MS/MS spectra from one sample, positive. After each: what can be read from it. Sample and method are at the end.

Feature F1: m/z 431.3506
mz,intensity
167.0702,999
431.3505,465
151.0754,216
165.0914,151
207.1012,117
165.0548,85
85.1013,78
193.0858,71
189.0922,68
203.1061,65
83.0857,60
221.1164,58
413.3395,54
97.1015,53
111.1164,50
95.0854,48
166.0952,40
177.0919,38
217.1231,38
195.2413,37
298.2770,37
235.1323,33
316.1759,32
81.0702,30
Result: C28H47O3+; most likely C28H46O3 as [M+H]+. No structure assigned. Estimated probability 0.74. RT = 10.5 min.
Peak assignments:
431.3505 C28H47O3+ (precursor)
413.3395 C28H45O2+ (H2O lost)
221.1164 C13H17O3+
207.1012 C12H15O3+
203.1061 C13H15O2+
193.0858 C11H13O3+
167.0702 C9H11O3+
165.0914 C10H13O2+
165.0548 C9H9O3+
151.0754 C9H11O2+
111.1164 C8H15+
97.1015 C7H13+
95.0854 C7H11+
85.1013 C6H13+
83.0857 C6H11+
Chance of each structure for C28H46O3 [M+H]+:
CC(=CCC1=C(O)C(C)=C(C)C(=O)C1=O)CCCC(C)CCCC(C)CCCC(C)C, p=0.25
CC1=C(C)C2=C(CCC(C)(CCCC(C)CCCC(C)CCCC(C)C)O2)C(=O)C1=O, p=0.19
2-hexadecyl-2,7,8-trimethyl-3,4-dihydrochromene-5,6-dione, CCCCCCCCCCCCCCCCC1(C)CCC2=C(O1)C(C)=C(C)C(=O)C2=O, p=0.03
not listed, p=0.53

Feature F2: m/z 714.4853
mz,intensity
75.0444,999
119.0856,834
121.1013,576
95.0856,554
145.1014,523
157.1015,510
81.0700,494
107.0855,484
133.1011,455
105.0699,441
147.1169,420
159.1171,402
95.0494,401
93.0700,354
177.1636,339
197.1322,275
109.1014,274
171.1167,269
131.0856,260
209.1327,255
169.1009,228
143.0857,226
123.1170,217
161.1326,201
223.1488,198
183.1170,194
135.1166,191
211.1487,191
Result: Low-mass fragments fit 171.1167 C13H15+, 169.1009 C13H13+, 161.1326 C12H17+, 159.1171 C12H15+, 157.1015 C12H13+, 147.1169 C11H15+, 145.1014 C11H13+, 143.0857 C11H11+, 135.1166 C10H15+, 133.1011 C10H13+, 131.0856 C10H11+, 123.1170 C9H15+, 121.1013 C9H13+, 119.0856 C9H11+, 109.1014 C8H13+, 107.0855 C8H11+, 105.0699 C8H9+, 95.0856 C7H11+, 95.0494 C6H7O+, 93.0700 C7H9+, 81.0700 C6H9+, 75.0444 C3H7O2+. Tentative formulas, best first: C42H69NO6P+, score 0.35. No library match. RT = 10.1 min

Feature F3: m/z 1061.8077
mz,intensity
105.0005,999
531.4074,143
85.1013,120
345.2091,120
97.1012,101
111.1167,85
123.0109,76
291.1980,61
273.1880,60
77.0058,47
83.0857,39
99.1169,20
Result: Best ion formula, uncertain: C60H117O10S2+. Estimated probability 0.58. RT = 10.5 min.
Peak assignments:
345.2091 C18H33O4S+
291.1980 C15H31O3S+
273.1880 C15H29O2S+
123.0109 C3H7O3S+
111.1167 C8H15+
105.0005 C3H5O2S+
97.1012 C7H13+
85.1013 C6H13+
77.0058 C2H5OS+
Chance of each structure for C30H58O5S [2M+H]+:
Didodecyl 3,3'-sulphinylbispropionate, CCCCCCCCCCCCOC(=O)CC[S+]([O-])CCC(=O)OCCCCCCCCCCCC, p=0.30
not listed, p=0.70

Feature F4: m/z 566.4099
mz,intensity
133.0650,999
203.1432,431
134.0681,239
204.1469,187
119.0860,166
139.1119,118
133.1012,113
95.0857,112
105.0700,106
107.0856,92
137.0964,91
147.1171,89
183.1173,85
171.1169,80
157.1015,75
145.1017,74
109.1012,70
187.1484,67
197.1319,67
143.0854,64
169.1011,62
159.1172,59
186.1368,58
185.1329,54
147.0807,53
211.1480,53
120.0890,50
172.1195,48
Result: [M+H]+ of C40H52O2; best candidate, uncertain: Canthaxanthin (Euglenanone), CC(C=CC=C(C)C=CC1=C(C)C(=O)CCC1(C)C)=CC=CC=C(C)C=CC=C(C)C=CC1=C(C)C(=O)CCC1(C)C. What was isolated is the M+1 isotope of that ion. Estimated probability 0.54. RT = 10.1 min

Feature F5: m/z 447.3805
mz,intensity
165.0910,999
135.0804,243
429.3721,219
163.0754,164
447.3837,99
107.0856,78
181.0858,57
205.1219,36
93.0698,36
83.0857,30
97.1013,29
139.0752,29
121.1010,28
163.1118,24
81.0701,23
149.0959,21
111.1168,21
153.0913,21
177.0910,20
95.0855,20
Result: [M+H]+ of C29H50O3; a weak lead is Tocopherylquinone, CC1=C(C)C(=O)C(CCC(C)(O)CCCC(C)CCCC(C)CCCC(C)C)=C(C)C1=O or something close to it. Estimated probability 0.51. RT = 10.9 min.
Peak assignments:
447.3837 C29H51O3+ (precursor)
429.3721 C29H49O2+ (H2O lost)
181.0858 C10H13O3+
165.0910 C10H13O2+
163.0754 C10H11O2+
135.0804 C9H11O+
107.0856 C8H11+
Chance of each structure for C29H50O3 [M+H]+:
Tocopherylquinone, CC1=C(C)C(=O)C(CCC(C)(O)CCCC(C)CCCC(C)CCCC(C)C)=C(C)C1=O, p=0.51
CC1=C(C)C(=O)C2(CCC(C)CCCC(C)CCCC(C)CCCC(C)C)OC2(C)C1=O, p=0.06
CC1=C(C)C2=C(CCC(C)(CCCC(C)CCCC(C)CCCC(C)C)O2)C(C)(O)C1=O, p=0.06
Cc1c(O)c(C)c2c(c1CO)OC(C)(CCCC(C)CCCC(C)CCCC(C)C)CC2, p=0.05
CC1=C(C)C(C)(O)C(=O)C2=C1OC(C)(CCCC(C)CCCC(C)CCCC(C)C)CC2, p=0.04
not listed, p=0.28

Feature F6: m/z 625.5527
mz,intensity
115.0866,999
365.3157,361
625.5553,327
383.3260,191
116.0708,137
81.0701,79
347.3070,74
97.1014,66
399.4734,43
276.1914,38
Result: C37H73N2O5+; most likely C37H72N2O5 as [M+H]+. No structure assigned. Likely class: Carboxylic acids and derivatives. Estimated probability 0.96. RT = 10.9 min.
Peak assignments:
625.5553 C37H73N2O5+ (precursor)
383.3260 C22H43N2O3+
365.3157 C22H41N2O2+
116.0708 C5H10NO2+
115.0866 C5H11N2O+
97.1014 C7H13+
81.0701 C6H9+
Chance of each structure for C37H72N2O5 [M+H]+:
Ornithine-containing lipid, CC(C)CCCCCCCCCCCC(=O)OC(CCCCCCCCCCCC(C)C)CC(=O)NC(CCCN)C(=O)O, p=0.19
CCCCCCCCCCCCCCC(CC(=O)NC(CCCN)C(=O)O)OC(=O)CCCCCCCCCCCC(C)C (in silico), p=0.05
not listed, p=0.76

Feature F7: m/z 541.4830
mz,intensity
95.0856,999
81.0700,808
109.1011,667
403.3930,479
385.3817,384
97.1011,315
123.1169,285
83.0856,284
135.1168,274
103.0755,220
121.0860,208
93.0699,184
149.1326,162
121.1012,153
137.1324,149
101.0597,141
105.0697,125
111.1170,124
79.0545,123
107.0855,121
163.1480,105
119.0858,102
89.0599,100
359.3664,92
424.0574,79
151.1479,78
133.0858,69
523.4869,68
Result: Best ion formula, uncertain: C33H65O5+. This ion alone may not settle the call. Estimated probability 0.78. RT = 10.1 min.
Peak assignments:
163.1480 C12H19+
151.1479 C11H19+
149.1326 C11H17+
137.1324 C10H17+
135.1168 C10H15+
123.1169 C9H15+
121.1012 C9H13+
121.0860 C5H13O3+
119.0858 C9H11+
111.1170 C8H15+
109.1011 C8H13+
107.0855 C8H11+
105.0697 C8H9+
103.0755 C5H11O2+
101.0597 C5H9O2+
97.1011 C7H13+
95.0856 C7H11+
93.0699 C7H9+
83.0856 C6H11+
81.0700 C6H9+
79.0545 C6H7+

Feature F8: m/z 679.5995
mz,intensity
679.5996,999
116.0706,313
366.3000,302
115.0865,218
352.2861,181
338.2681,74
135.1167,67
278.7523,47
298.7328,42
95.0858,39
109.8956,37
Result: [M+H]+ of C41H78N2O5; a weak lead is CCCCCCCCC=CCCCCCCCCCC(=O)OC(CCCCCCCC)CCCCCCC(=O)NC(CCCN)C(=O)O or something close to it. Likely class: Carboxylic acids and derivatives. Estimated probability 0.51. RT = 10.9 min.
Peak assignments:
679.5996 C41H79N2O5+ (precursor)
366.3000 C22H40NO3+
352.2861 C21H38NO3+
338.2681 C20H36NO3+
135.1167 C10H15+
116.0706 C5H10NO2+
115.0865 C5H11N2O+
95.0858 C7H11+
Chance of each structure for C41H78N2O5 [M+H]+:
CCCCCCCCC=CCCCC(CCCCCCCC(=O)NC(CCCN)C(=O)O)OC(=O)CCCCCCCCCCCCC, p=0.27
CCCCCCCCCCC=CCCCC(CCCCCCCC(=O)NC(CCCN)C(=O)O)OC(=O)CCCCCCCCCCC, p=0.18
CCCCCCCCCCC=CCCCCCC(CCCCCCCC(=O)NC(CCCN)C(=O)O)OC(=O)CCCCCCCCC, p=0.07
CCCCCCCCC=CCCCCCCCCCC(=O)OC(CCCCCCCC)CCCCCCC(=O)NC(CCCN)C(=O)O, p=0.06
CCCCCCCCCC=CCCCCCCCCCC(=O)OC(CCCCCCC)CCCCCCC(=O)NC(CCCN)C(=O)O, p=0.04
not listed, p=0.38

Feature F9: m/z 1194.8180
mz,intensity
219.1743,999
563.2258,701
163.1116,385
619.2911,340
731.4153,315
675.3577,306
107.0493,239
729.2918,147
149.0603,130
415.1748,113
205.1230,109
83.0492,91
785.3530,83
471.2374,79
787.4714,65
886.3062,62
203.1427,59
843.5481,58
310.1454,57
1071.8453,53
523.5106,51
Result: Best ion formula, uncertain: C73H112NO12+. Estimated probability 0.69. RT = 11.0 min.
Peak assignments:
785.3530 C45H53O12+
731.4153 C44H59O9+
729.2918 C41H45O12+
675.3577 C43H49NO6+•
471.2374 C27H35O7+
415.1748 C23H27O7+
310.1454 C19H20NO3+
219.1743 C15H23O+
205.1230 C13H17O2+
203.1427 C14H19O+
163.1116 C11H15O+
149.0603 C9H9O2+
107.0493 C7H7O+
83.0492 C5H7O+

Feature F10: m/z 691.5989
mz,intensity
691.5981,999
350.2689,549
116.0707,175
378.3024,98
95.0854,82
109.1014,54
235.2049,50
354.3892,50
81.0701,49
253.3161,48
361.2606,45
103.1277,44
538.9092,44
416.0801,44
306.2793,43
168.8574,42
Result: Low-mass fragments fit 116.0707 C5H10NO2+, 109.1014 C8H13+, 95.0854 C7H11+, 81.0701 C6H9+. Tentative formulas, best first: C42H79N2O5+, score 0.28. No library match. RT = 10.3 min

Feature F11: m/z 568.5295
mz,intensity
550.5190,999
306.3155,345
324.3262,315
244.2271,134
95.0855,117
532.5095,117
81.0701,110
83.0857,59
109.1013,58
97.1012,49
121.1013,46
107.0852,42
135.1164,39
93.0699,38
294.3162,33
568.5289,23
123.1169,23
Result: Tentatively the lipid Cer 35:1;O3 (C35H69NO4, [M+H]+). Estimated probability 0.57. RT = 10.9 min.
Peak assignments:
568.5289 C35H70NO4+ (precursor)
550.5190 C35H68NO3+ (H2O lost)
532.5095 C35H66NO2+ (2 H2O lost)
324.3262 C21H42NO+
306.3155 C21H40N+
244.2271 C14H30NO2+
121.1013 C9H13+
109.1013 C8H13+
107.0852 C8H11+
97.1012 C7H13+
95.0855 C7H11+
83.0857 C6H11+
81.0701 C6H9+

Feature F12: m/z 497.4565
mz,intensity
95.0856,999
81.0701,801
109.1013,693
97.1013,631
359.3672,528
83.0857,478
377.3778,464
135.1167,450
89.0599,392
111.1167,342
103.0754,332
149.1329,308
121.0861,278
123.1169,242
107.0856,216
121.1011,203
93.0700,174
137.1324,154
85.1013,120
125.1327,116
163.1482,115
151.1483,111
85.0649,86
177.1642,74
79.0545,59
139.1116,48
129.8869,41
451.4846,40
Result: Best ion formula, uncertain: C31H61O4+. Estimated probability 0.67. RT = 11.0 min.
Peak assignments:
377.3778 C26H49O+
177.1642 C13H21+
163.1482 C12H19+
151.1483 C11H19+
149.1329 C11H17+
139.1116 C9H15O+
137.1324 C10H17+
135.1167 C10H15+
125.1327 C9H17+
123.1169 C9H15+
121.1011 C9H13+
121.0861 C5H13O3+
111.1167 C8H15+
109.1013 C8H13+
107.0856 C8H11+
103.0754 C5H11O2+
97.1013 C7H13+
95.0856 C7H11+
93.0700 C7H9+
85.1013 C6H13+
85.0649 C5H9O+
83.0857 C6H11+
81.0701 C6H9+
79.0545 C6H7+

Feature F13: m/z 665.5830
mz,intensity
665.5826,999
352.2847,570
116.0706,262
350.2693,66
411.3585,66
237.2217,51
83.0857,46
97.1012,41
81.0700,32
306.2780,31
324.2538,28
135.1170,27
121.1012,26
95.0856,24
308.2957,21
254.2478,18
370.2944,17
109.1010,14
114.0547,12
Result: Best ion formula, uncertain: C40H77N2O5+. Estimated probability 0.58. RT = 10.2 min.
Peak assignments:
665.5826 C40H77N2O5+ (precursor)
411.3585 C24H47N2O3+
352.2847 C21H38NO3+
350.2693 C21H36NO3+
324.2538 C19H34NO3+
306.2780 C20H36NO+
237.2217 C16H29O+
135.1170 C10H15+
121.1012 C9H13+
116.0706 C5H10NO2+
97.1012 C7H13+
95.0856 C7H11+
83.0857 C6H11+
81.0700 C6H9+
Chance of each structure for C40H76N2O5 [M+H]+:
CCCCCCC=CCCCCCCCC(=O)OC(CCCCCCCCCC)CCCCCCCC(=O)NC(CCCN)C(=O)O, p=0.15
CCCCCCCCCCCCCC(CC(=O)NC(CCCN)C(=O)O)OC(=O)CCCCCCCCCC1CC1CCCCCC, p=0.08
CCCCCCCCCC=CCCCCCCCC(=O)OC(CCCCCCCC)CCCCCCC(=O)NC(CCCN)C(=O)O, p=0.06
not listed, p=0.71

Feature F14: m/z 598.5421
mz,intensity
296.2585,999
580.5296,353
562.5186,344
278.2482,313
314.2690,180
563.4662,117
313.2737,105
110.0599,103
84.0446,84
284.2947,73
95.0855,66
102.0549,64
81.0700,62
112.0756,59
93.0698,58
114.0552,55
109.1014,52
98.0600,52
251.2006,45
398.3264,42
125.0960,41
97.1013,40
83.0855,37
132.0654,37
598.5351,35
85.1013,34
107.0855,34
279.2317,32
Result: Tentatively the lipid Cer 36:1;O4 (C36H71NO5, [M+H]+). Estimated probability 0.83. RT = 10.6 min.
Peak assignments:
598.5351 C36H72NO5+ (precursor)
580.5296 C36H70NO4+ (H2O lost)
562.5186 C36H68NO3+ (2 H2O lost)
398.3264 C23H44NO4+
314.2690 C18H36NO3+
313.2737 C19H37O3+
296.2585 C18H34NO2+
284.2947 C18H38NO+
278.2482 C18H32NO+
251.2006 C16H27O2+
125.0960 C8H13O+
114.0552 C5H8NO2+
112.0756 C6H10NO+
110.0599 C6H8NO+
109.1014 C8H13+
102.0549 C4H8NO2+
98.0600 C5H8NO+
97.1013 C7H13+
95.0855 C7H11+
93.0698 C7H9+
84.0446 C4H6NO+
81.0700 C6H9+

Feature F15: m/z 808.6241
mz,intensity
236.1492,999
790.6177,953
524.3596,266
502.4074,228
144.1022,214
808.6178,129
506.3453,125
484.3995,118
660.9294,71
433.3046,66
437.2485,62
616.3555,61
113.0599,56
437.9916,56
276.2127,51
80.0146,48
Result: Low-mass fragments fit 144.1022 C7H14NO2+, 113.0599 C6H9O2+. Formula: undetermined. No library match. RT = 10.3 min

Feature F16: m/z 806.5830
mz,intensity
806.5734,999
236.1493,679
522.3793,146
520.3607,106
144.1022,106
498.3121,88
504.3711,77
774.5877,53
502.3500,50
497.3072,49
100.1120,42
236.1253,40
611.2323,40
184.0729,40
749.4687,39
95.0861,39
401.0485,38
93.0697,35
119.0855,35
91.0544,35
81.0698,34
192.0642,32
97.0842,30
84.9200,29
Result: Low-mass fragments fit 144.1022 C7H14NO2+, 119.0855 C9H11+, 100.1120 C6H14N+, 95.0861 C7H11+, 93.0697 C7H9+, 91.0544 C7H7+. Formula: undetermined. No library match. RT = 10.2 min

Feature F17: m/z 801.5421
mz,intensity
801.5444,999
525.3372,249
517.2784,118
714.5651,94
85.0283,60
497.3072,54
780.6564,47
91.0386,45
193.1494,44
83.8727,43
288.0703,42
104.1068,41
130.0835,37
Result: Low-mass fragments fit 104.1068 C5H14NO+, 91.0386 C3H7O3+, 85.0283 C4H5O2+. Often a marker: 104.1068 (choline); isomers are possible. Formula: undetermined. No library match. RT = 11.0 min

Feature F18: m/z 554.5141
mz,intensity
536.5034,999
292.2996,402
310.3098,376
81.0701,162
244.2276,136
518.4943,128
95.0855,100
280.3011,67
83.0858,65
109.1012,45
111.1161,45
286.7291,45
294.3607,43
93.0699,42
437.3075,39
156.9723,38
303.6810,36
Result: Tentatively the lipid Cer 34:1;O3 (C34H67NO4, [M+H]+). Estimated probability 0.68. RT = 10.4 min.
Peak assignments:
536.5034 C34H66NO3+ (H2O lost)
518.4943 C34H64NO2+ (2 H2O lost)
310.3098 C20H40NO+
292.2996 C20H38N+
280.3011 C19H38N+
244.2276 C14H30NO2+
111.1161 C8H15+
109.1012 C8H13+
95.0855 C7H11+
93.0699 C7H9+
83.0858 C6H11+
81.0701 C6H9+

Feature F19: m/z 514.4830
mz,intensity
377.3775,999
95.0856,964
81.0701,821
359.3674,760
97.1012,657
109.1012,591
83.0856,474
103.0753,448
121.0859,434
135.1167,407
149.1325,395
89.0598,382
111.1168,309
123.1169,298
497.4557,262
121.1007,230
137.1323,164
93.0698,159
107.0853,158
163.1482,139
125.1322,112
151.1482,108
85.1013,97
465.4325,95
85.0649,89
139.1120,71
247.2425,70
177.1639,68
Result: Best ion formula, uncertain: C31H64NO4+. Estimated probability 0.81. RT = 11.0 min.
Peak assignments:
497.4557 C31H61O4+ (NH3 lost)
465.4325 C30H57O3+ (CH7NO lost)
247.2425 C18H31+
177.1639 C13H21+
163.1482 C12H19+
151.1482 C11H19+
149.1325 C11H17+
139.1120 C9H15O+
137.1323 C10H17+
135.1167 C10H15+
125.1322 C9H17+
123.1169 C9H15+
121.1007 C9H13+
121.0859 C5H13O3+
111.1168 C8H15+
109.1012 C8H13+
107.0853 C8H11+
103.0753 C5H11O2+
97.1012 C7H13+
95.0856 C7H11+
93.0698 C7H9+
85.1013 C6H13+
85.0649 C5H9O+
83.0856 C6H11+
81.0701 C6H9+

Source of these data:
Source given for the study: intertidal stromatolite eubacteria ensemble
Acquired on: Q Exactive
Preparation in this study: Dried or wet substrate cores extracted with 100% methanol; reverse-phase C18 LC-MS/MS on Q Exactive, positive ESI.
Sample metadata: material: stromatolite substrate core; core depth: top; time: day 1; method: C18 reverse phase, positive ESI, Q Exactive; extract: methanol (100%); setting: Lower of pool
Project: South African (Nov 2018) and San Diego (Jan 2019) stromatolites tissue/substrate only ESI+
